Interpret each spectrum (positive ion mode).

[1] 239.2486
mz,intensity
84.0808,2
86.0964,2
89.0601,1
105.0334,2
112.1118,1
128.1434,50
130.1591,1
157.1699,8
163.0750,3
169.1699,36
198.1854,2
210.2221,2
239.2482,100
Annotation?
Ion formula probably C15H31N2+. RT = 227 s.
Peak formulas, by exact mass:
86.0964: C5H12N+
128.1434: C8H18N+
157.1699: C9H21N2+ loss of C6H10
169.1699: C10H21N2+ loss of C5H10
239.2482: C15H31N2+ precursor

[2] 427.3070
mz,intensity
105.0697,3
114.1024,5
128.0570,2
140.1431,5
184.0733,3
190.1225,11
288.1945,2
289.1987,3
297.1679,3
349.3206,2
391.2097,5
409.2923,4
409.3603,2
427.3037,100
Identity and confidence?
Ion formula probably C25H39N4O2+. RT = 218 s.
Structure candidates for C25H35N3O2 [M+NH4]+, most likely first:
CCN(CC)Cc1ccc(C(=O)N(CCc2ccccc2OC)C2CCNC2)cc1, p=0.13
none of these, p=0.87
Peak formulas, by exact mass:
105.0697: C8H9+
114.1024: C5H12N3+
140.1431: C9H18N+
184.0733: C10H8N4+•
190.1225: C12H16NO+
427.3037: C25H39N4O2+ precursor

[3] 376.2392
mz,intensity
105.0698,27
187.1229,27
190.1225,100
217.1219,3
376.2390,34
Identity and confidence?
Ranked ion formulas (unconfirmed): C24H30N3O+ (score 0.79, explains 100%). If right, neutral C24H29N3O, [M+H]+. Assuming C24H30N3O+: fragments: 190.1225 C12H16NO+, 187.1229 C12H15N2+, 105.0698 C8H9+. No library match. RT = 204 s

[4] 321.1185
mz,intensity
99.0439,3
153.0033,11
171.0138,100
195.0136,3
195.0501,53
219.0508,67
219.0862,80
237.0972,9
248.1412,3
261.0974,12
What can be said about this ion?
Losses from the precursor: C2H4O2 to 261.0974. Ranked ion formulas (unconfirmed): C13H21O9+ (score 0.82, explains 97%); C14H17N4O5+ (score 0.12, explains 97%). If right, neutral C13H20O9, [M+H]+. Assuming C13H21O9+: fragments: 261.0974 C11H17O7+, 237.0972 C9H17O7+, 219.0862 C9H15O6+, 219.0508 C8H11O7+, 195.0501 C6H11O7+, 171.0138 C3H7O8+, 153.0033 C3H5O7+. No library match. RT = 207 s

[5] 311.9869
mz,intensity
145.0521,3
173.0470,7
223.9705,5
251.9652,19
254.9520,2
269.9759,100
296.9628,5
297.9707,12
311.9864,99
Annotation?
Ion formula probably C12H11BrNO4+. RT = 210 s.
Structure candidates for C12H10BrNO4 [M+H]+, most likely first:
methyl 8-bromo-7-methoxy-4-oxo-1H-quinoline-2-carboxylate, COC(=O)c1cc(=O)c2ccc(OC)c(Br)c2[nH]1, p=0.14
methyl 3-bromo-6-methoxy-4-oxo-1H-quinoline-2-carboxylate, COC(=O)c1[nH]c2ccc(OC)cc2c(=O)c1Br, p=0.04
none of these, p=0.82
Peak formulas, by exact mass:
223.9705: C9H7BrNO+ loss of C3H4O3
251.9652: C10H7BrNO2+ loss of C2H4O2
269.9759: C10H9BrNO3+ loss of C2H2O
297.9707: C11H9BrNO4+ loss of CH2
311.9864: C12H11BrNO4+ precursor

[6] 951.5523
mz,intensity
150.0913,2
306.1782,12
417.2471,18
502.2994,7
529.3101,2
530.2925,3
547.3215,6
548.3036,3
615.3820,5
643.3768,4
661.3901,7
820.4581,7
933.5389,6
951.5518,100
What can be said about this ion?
Losses from the precursor: H2O to 933.5389. No confident formula. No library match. RT = 220 s

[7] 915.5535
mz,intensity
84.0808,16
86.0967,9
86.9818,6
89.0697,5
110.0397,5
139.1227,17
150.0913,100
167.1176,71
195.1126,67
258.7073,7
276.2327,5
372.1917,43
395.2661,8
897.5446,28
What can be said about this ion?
Losses from the precursor: H2O to 897.5446. By mass alone: 139.1227 C8H15N2+, 86.0967 C5H12N+, 84.0808 C5H10N+. No confident formula. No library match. RT = 216 s

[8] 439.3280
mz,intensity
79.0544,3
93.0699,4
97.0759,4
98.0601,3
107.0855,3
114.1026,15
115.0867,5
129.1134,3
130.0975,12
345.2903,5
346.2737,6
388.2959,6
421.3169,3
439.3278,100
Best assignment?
Ion formula probably C23H43N4O4+. RT = 213 s.
Peak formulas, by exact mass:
79.0544: C6H7+
93.0699: C7H9+
97.0759: C5H9N2+
98.0601: C5H8NO+
107.0855: C8H11+
114.1026: C5H12N3+
115.0867: C5H11N2O+
129.1134: C5H13N4+
130.0975: C5H12N3O+
345.2903: C22H37N2O+ loss of CH6N2O3
346.2737: C22H36NO2+ loss of CH7N3O2
421.3169: C23H41N4O3+ loss of H2O
439.3278: C23H43N4O4+ precursor

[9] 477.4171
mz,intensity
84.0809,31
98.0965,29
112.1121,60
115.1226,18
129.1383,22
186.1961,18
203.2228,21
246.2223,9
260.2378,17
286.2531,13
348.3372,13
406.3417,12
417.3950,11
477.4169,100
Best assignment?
Losses from the precursor: C2H4O2 to 417.3950. By mass alone: 129.1383 C7H17N2+, 115.1226 C6H15N2+, 112.1121 C7H14N+, 98.0965 C6H12N+, 84.0809 C5H10N+. Ranked ion formulas (unconfirmed): C28H53N4O2+ (score 0.13, explains 93%). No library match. RT = 221 s

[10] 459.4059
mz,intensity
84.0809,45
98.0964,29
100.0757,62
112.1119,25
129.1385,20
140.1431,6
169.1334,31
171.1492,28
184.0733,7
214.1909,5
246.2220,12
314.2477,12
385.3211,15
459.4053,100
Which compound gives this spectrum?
C28H51N4O+; most likely C28H50N4O as [M+H]+. No structure assigned. RT = 205 s.
Structure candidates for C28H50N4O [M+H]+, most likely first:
CCC=CCC=CCC=CCC=CCCC1CC(=O)NCCCNCCCCNCCCN1 (in silico), p=0.10
O=C1CC(CCCCCCCCCc2ccccc2)NCCCNCCCCNCCCN1 (in silico), p=0.04
none of these, p=0.86
Peak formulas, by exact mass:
84.0809: C5H10N+
98.0964: C6H12N+
100.0757: C5H10NO+
112.1119: C7H14N+
129.1385: C7H17N2+
140.1431: C9H18N+
169.1334: C9H17N2O+
171.1492: C9H19N2O+
214.1909: C11H24N3O+
246.2220: C17H28N+
314.2477: C21H32NO+
385.3211: C25H41N2O+ loss of C3H10N2
459.4053: C28H51N4O+ precursor

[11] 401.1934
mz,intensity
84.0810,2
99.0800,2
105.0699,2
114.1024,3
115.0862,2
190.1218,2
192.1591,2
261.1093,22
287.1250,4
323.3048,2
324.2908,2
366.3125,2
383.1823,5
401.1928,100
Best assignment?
C21H30NaO6+; most likely C21H30O6 as [M+Na]+. No structure assigned. RT = 218 s.
Structure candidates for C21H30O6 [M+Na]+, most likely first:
6-beta-Hydroxycortisol, CC12CCC(=O)C=C1C(O)CC1C2C(O)CC2(C)C1CCC2(O)C(=O)CO, p=0.26
none of these, p=0.74
Peak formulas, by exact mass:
99.0800: C6H11O+
105.0699: C8H9+
261.1093: C13H18NaO4+
287.1250: C15H20NaO4+
383.1823: C21H28NaO5+ loss of H2O
401.1928: C21H30NaO6+ precursor

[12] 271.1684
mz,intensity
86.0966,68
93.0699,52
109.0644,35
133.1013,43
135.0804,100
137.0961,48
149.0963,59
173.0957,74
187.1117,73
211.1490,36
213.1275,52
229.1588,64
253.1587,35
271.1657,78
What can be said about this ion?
Losses from the precursor: H2O to 253.1587, C2H2O to 229.1588. By mass alone: 149.0963 C10H13O+, 133.1013 C10H13+, 93.0699 C7H9+, 86.0966 C5H12N+. No confident formula. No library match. RT = 227 s

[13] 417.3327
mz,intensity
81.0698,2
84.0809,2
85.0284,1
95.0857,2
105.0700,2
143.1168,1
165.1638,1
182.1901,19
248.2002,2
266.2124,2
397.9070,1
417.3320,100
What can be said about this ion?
Ion formula probably C22H45N2O5+. RT = 210 s.
Structure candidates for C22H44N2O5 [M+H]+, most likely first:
CC(C)C(NC(=O)OC(C)(C)C)C(CO)CC(C)(C)CCNC(=O)OC(C)(C)C, p=0.46
none of these, p=0.54
Peak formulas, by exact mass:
81.0698: C6H9+
84.0809: C5H10N+
85.0284: C4H5O2+
95.0857: C7H11+
105.0700: C8H9+
165.1638: C12H21+
182.1901: C12H24N+
417.3320: C22H45N2O5+ precursor

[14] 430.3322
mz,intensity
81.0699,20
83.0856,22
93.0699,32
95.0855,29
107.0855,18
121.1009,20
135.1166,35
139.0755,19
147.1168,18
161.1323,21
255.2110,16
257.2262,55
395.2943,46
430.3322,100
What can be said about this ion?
Ion formula probably C27H44NO3+. RT = 223 s.
Peak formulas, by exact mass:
81.0699: C6H9+
83.0856: C6H11+
93.0699: C7H9+
95.0855: C7H11+
107.0855: C8H11+
121.1009: C9H13+
135.1166: C10H15+
139.0755: C8H11O2+
147.1168: C11H15+
161.1323: C12H17+
255.2110: C19H27+
257.2262: C19H29+
395.2943: C27H39O2+ loss of H2O + NH3
430.3322: C27H44NO3+ precursor

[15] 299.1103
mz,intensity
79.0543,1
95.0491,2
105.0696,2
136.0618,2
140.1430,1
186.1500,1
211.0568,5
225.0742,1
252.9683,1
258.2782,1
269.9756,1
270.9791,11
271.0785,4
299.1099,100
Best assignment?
Ion formula probably C12H20NaO7+. RT = 206 s

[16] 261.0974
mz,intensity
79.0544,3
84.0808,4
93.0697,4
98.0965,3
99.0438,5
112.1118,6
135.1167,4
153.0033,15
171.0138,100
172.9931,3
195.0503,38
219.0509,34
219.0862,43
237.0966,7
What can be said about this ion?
Losses from the precursor: C2H2O to 219.0862, C3H6 to 219.0509. No confident formula. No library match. RT = 207 s

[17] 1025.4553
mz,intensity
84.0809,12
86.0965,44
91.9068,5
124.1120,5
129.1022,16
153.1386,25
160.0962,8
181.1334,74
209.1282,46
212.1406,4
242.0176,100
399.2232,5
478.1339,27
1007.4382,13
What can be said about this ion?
By mass alone: 153.1386 C9H17N2+, 124.1120 C8H14N+, 86.0965 C5H12N+, 84.0809 C5H10N+. No confident formula. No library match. RT = 216 s

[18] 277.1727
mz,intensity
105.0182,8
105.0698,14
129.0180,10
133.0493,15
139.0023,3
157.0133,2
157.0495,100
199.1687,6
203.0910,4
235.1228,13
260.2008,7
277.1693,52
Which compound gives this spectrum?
By mass alone: 105.0698 C8H9+. No confident formula. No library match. RT = 205 s

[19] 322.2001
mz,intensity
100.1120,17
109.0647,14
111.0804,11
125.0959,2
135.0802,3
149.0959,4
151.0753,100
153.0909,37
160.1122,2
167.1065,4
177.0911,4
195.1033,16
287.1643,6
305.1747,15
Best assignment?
Ion formula probably C18H28NO4+. RT = 224 s.
Peak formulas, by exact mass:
100.1120: C6H14N+
109.0647: C7H9O+
111.0804: C7H11O+
149.0959: C10H13O+
151.0753: C9H11O2+
153.0909: C9H13O2+
167.1065: C10H15O2+
177.0911: C11H13O2+
287.1643: C18H23O3+ loss of H2O + NH3
305.1747: C18H25O4+ loss of NH3

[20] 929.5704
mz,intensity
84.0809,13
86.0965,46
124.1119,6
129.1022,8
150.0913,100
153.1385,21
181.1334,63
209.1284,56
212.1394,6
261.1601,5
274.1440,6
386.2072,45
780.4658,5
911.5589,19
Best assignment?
Losses from the precursor: H2O to 911.5589. By mass alone: 153.1385 C9H17N2+, 124.1119 C8H14N+, 86.0965 C5H12N+, 84.0809 C5H10N+. No confident formula. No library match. RT = 220 s

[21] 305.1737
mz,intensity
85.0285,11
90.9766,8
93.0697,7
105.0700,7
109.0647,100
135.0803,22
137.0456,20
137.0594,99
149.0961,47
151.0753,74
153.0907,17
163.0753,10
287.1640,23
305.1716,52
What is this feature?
Losses from the precursor: H2O to 287.1640. Ranked ion formulas (unconfirmed): C18H25O4+ (score 0.88, explains 89%); C13H26ClN4O2+ (score 0.09, explains 94%). Assuming C18H25O4+: main product ions: 287.1640 C18H23O3+, 163.0753 C10H11O2+, 153.0907 C9H13O2+, 151.0753 C9H11O2+, 149.0961 C10H13O+, 137.0594 C8H9O2+, 135.0803 C9H11O+, 109.0647 C7H9O+, 105.0700 C8H9+, 93.0697 C7H9+, 85.0285 C4H5O2+. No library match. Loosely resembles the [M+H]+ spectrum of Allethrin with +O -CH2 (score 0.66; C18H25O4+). RT = 221 s

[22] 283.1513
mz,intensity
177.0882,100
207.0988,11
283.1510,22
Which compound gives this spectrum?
No confident formula. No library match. RT = 206 s

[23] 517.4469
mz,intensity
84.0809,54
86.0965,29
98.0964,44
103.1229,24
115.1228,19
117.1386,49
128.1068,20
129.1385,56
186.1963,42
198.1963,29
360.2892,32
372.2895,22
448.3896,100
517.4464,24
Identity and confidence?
Ranked ion formulas (unconfirmed): C31H57N4O2+ (score 0.68, explains 100%). If right, neutral C31H56N4O2, [M+H]+. Assuming C31H57N4O2+: fragment formulas: 448.3896 C27H50N3O2+, 372.2895 C24H38NO2+, 360.2892 C23H38NO2+, 198.1963 C11H24N3+, 186.1963 C10H24N3+, 129.1385 C7H17N2+, 128.1068 C7H14NO+, 117.1386 C6H17N2+, 115.1228 C6H15N2+, 103.1229 C5H15N2+, 98.0964 C6H12N+, 86.0965 C5H12N+, 84.0809 C5H10N+. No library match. RT = 230 s

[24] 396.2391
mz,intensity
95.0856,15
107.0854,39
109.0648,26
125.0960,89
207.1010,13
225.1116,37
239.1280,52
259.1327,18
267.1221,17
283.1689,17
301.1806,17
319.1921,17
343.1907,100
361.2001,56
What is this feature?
Ranked ion formulas (unconfirmed): C21H34NO6+ (score 0.61, explains 93%). Assuming C21H34NO6+: assigned ions: 361.2001 C21H29O5+, 343.1907 C21H27O4+, 319.1921 C19H27O4+, 301.1806 C19H25O3+, 283.1689 C19H23O2+, 267.1221 C14H19O5+, 239.1280 C13H19O4+, 225.1116 C12H17O4+, 207.1010 C12H15O3+, 125.0960 C8H13O+, 109.0648 C7H9O+, 107.0854 C8H11+, 95.0856 C7H11+. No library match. RT = 221 s

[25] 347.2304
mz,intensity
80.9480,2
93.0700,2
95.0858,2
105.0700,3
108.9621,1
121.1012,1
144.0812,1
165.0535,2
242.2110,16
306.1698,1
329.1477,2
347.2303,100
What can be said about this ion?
By mass alone: 144.0812 C10H10N+, 121.1012 C9H13+, 105.0700 C8H9+, 95.0858 C7H11+, 93.0700 C7H9+. No confident formula. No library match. RT = 208 s

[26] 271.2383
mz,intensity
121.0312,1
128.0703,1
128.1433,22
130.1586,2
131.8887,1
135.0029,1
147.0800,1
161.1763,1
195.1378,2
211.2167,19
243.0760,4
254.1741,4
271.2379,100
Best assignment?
Ion formula probably C15H31N2O2+. A better scan would help confirm this. RT = 210 s.
Peak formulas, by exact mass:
128.1433: C8H18N+
130.1586: C8H20N+
211.2167: C13H27N2+ loss of C2H4O2
271.2379: C15H31N2O2+ precursor

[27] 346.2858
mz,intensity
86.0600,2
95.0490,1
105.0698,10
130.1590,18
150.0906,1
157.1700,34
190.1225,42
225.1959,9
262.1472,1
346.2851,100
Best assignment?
Ion formula probably C21H36N3O+. RT = 222 s.
Peak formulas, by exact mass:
86.0600: C4H8NO+
105.0698: C8H9+
130.1590: C8H20N+
157.1700: C9H21N2+
190.1225: C12H16NO+
225.1959: C13H25N2O+
346.2851: C21H36N3O+ precursor

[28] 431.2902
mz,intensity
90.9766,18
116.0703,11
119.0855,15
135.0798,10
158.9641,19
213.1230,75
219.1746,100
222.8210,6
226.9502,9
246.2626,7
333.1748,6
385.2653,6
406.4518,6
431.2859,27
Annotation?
Ion formula probably C25H39N2O4+. RT = 219 s.
Peak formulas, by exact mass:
116.0703: C5H10NO2+
119.0855: C9H11+
135.0798: C9H11O+
213.1230: C10H17N2O3+
219.1746: C15H23O+
431.2859: C25H39N2O4+ precursor

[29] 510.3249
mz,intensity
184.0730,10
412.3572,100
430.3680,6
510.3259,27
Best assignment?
Ion formula probably C28H48NO5S+. RT = 220 s.
Peak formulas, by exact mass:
184.0730: C9H12O4+•
412.3572: C28H46NO+ loss of H2O4S
430.3680: C28H48NO2+ loss of SO3
510.3259: C28H48NO5S+ precursor

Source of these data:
Source: Tunicata
Mass spectrometer: Q Exactive
Preparation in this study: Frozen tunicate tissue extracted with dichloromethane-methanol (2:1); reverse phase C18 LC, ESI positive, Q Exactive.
Material: tunicate tissue
Method: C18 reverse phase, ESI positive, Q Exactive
Extract: dichloromethane-methanol (2:1)
Title: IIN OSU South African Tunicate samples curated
